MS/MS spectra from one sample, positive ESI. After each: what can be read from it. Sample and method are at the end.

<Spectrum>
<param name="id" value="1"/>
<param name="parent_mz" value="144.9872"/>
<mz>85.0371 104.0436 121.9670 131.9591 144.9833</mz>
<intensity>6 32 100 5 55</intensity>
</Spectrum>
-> Reads as inorganic or metal-containing ion. tR 539 s.

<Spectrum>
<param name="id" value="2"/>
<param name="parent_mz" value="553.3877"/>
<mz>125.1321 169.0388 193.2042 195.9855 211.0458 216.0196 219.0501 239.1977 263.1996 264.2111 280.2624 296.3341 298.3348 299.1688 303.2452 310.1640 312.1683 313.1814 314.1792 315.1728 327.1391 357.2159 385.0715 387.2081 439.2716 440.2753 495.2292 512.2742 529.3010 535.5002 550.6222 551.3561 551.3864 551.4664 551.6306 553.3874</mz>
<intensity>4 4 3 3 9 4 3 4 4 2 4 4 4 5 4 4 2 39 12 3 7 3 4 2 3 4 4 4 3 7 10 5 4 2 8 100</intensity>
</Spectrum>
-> Tentative composition C33H54NaO5+. A better scan would help confirm this. tR 534 s.

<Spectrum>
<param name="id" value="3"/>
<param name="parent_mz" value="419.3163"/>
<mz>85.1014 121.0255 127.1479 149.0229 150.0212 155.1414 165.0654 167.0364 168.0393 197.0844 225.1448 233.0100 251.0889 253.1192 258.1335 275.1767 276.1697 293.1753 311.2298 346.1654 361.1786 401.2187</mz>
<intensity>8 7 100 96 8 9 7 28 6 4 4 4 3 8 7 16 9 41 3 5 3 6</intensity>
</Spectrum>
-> Tentatively Diisononyl phthalate, CC(C)CCCCCCOC(=O)c1ccccc1C(=O)OCCCCCCC(C)C or a related isomer (C26H42O4, [M+H]+). A better scan would help confirm this. tR 513 s.
Annotated peaks: 293.1753 C17H25O4+; 149.0229 C8H5O3+; 127.1479 C9H19+; 85.1014 C6H13+
Structure candidates for C26H42O4 [M+H]+, most likely first: Diisononyl phthalate, CC(C)CCCCCCOC(=O)c1ccccc1C(=O)OCCCCCCC(C)C, p=69%; bis(4,6-dimethylheptan-2-yl) benzene-1,2-dicarboxylate, CC(C)CC(C)CC(C)OC(=O)c1ccccc1C(=O)OC(C)CC(C)CC(C)C, p=6%; none of these, p=25%

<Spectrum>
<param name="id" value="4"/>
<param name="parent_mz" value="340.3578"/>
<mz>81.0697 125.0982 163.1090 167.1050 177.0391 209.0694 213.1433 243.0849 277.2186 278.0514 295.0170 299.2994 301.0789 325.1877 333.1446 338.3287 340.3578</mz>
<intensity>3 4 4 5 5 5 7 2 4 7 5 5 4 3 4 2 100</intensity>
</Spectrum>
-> Tentative composition C22H46NO+. A better scan would help confirm this. tR 522 s.

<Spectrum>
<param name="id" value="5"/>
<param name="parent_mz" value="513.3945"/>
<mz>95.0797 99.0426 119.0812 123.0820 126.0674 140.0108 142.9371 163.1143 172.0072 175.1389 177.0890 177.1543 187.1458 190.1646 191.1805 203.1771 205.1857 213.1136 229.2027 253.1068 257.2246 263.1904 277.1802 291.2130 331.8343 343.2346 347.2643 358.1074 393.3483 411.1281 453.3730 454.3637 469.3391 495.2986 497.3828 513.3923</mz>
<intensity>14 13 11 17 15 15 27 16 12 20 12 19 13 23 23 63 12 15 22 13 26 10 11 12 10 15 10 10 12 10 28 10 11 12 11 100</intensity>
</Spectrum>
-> Tentative composition C33H53O4+. Some main peaks are unassigned, so the spectrum may be mixed. tR 526 s.

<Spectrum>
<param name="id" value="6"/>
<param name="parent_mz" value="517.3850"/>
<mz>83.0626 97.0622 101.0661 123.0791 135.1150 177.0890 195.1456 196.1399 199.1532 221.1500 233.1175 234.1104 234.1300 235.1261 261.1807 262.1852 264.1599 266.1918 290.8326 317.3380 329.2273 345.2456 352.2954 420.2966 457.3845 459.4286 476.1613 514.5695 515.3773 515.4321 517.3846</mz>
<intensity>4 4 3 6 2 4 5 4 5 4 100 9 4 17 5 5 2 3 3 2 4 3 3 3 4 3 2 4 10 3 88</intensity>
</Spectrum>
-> Tentative composition C32H53O5+. A better scan would help confirm this. tR 516 s.
Annotated peaks: 517.3846 C32H53O5+ (precursor); 233.1175 C14H17O3+; 123.0791 C8H11O+

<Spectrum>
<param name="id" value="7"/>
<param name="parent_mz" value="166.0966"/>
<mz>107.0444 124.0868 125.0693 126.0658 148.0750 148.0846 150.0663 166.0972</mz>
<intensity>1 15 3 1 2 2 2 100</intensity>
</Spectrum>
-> C8H12N3O+; most likely C8H11N3O as [M+H]+. No structure assigned. tR 524 s.
Annotated peaks: 166.0972 C8H12N3O+ (precursor); 150.0663 C7H8N3O+; 126.0658 C5H8N3O+; 124.0868 C6H10N3+

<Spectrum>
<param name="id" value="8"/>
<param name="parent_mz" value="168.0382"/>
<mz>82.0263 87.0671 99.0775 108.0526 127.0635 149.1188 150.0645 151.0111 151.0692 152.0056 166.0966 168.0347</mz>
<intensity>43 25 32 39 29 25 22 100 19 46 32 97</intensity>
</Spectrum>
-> Mass differences fit NH3 to 151.0111. Formula candidates: C4H7N3NaO3+ (score 0.39, explains 45%). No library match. tR 562 s.

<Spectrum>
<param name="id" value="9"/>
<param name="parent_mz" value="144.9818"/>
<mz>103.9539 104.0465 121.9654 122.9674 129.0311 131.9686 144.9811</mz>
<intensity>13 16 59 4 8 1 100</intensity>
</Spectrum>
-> Reads as inorganic or metal-containing ion. tR 549 s.

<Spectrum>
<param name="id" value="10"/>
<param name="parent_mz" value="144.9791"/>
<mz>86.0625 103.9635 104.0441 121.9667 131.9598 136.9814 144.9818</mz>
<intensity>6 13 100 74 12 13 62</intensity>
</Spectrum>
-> Reads as inorganic or metal-containing ion. A better scan would help confirm this. tR 513 s.

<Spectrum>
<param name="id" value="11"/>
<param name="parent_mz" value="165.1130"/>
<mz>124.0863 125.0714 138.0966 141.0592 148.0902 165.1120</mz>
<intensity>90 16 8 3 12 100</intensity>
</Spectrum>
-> Tentative composition C8H13N4+. A better scan would help confirm this. tR 563 s.
Annotated peaks: 165.1120 C8H13N4+ (precursor); 124.0863 C6H10N3+

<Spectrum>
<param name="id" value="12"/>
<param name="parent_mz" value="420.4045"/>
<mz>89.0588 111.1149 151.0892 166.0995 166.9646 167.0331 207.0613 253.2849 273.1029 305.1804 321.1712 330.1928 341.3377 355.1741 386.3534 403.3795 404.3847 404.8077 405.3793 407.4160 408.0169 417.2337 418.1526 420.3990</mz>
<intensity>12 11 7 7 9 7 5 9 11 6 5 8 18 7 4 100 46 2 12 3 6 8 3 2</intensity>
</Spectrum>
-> Tentatively 2-[2-(2-octadecoxyethoxy)ethoxy]ethanol, CCCCCCCCCCCCCCCCCCOCCOCCOCCO or a related isomer (C24H50O4, [M+NH4]+). A better scan would help confirm this. tR 505 s.
Annotated peaks: 403.3795 C24H51O4+
Structure candidates for C24H50O4 [M+NH4]+, most likely first: 2-[2-(2-octadecoxyethoxy)ethoxy]ethanol, CCCCCCCCCCCCCCCCCCOCCOCCOCCO, p=50%; none of these, p=50%

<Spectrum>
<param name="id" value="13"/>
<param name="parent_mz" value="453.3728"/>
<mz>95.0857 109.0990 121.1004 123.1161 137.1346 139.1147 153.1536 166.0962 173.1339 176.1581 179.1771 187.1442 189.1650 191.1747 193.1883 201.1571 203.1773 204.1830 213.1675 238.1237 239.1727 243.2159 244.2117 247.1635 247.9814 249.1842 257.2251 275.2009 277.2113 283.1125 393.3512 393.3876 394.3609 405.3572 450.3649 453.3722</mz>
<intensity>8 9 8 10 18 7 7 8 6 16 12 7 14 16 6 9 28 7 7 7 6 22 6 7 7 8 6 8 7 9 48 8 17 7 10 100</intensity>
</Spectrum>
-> Composition C31H49O2+; not identified further. tR 527 s.

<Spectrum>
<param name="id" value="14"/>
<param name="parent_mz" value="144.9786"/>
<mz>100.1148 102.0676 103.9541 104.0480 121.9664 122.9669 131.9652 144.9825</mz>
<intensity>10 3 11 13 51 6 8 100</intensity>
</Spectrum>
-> Reads as inorganic or metal-containing ion. tR 540 s.

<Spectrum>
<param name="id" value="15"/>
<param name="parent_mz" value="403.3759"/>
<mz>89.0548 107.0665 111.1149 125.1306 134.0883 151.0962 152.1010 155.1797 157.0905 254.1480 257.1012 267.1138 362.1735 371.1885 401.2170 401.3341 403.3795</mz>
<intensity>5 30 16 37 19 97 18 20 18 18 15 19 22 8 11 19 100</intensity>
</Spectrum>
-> Composition C24H51O4+; not identified further. A better scan would help confirm this. tR 505 s.

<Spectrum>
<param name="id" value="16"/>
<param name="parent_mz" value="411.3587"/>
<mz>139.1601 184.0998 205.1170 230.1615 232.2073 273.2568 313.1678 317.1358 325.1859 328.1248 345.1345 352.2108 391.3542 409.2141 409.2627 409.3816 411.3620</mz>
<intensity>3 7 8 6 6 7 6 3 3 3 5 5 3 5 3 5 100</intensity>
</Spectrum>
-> Tentative composition C29H47O+. A better scan would help confirm this. tR 536 s.

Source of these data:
Organism: Homo sapiens
Instrument: maXis
Study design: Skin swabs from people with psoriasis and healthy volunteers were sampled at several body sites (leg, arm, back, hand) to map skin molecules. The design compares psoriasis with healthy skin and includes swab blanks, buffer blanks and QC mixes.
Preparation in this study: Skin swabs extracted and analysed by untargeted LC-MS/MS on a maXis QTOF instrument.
Material: skin swab
Clinical group: healthy
Project: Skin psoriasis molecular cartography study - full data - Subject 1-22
